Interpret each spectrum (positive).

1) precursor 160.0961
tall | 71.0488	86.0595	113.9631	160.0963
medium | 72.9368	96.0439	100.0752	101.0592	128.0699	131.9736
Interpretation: Ion C7H14NO3+, likely [M+H]+ of C7H13NO3; structure open. RT = 138 s.
Annotated peaks: m/z 160.0963 C7H14NO3+ (precursor); m/z 128.0699 C6H10NO2+; m/z 101.0592 C5H9O2+; m/z 100.0752 C5H10NO+; m/z 96.0439 C5H6NO+; m/z 86.0595 C4H8NO+; m/z 71.0488 C4H7O+

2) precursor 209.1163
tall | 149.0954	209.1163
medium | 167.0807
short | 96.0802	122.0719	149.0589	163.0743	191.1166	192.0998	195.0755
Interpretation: Ion C12H17O3+, likely [M+H]+ of C12H16O3; structure open. RT = 138 s.
Annotated peaks: m/z 209.1163 C12H17O3+ (precursor); m/z 149.0954 C10H13O+

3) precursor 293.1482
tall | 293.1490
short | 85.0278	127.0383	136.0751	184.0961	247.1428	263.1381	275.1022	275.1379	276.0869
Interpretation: Ion C15H21N2O4+, likely [M+H]+ of C15H20N2O4; structure open. RT = 139 s.
Annotated peaks: m/z 293.1490 C15H21N2O4+ (precursor); m/z 275.1379 C15H19N2O3+; m/z 263.1381 C14H19N2O3+; m/z 247.1428 C14H19N2O2+; m/z 184.0961 C9H14NO3+; m/z 136.0751 C8H10NO+; m/z 127.0383 C6H7O3+; m/z 85.0278 C4H5O2+

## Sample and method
Source given for the study: environmental samples
Method: laboratory 30
Extract: PPL solid-phase extraction
Material: algae extract 5% in marine DOM
Project: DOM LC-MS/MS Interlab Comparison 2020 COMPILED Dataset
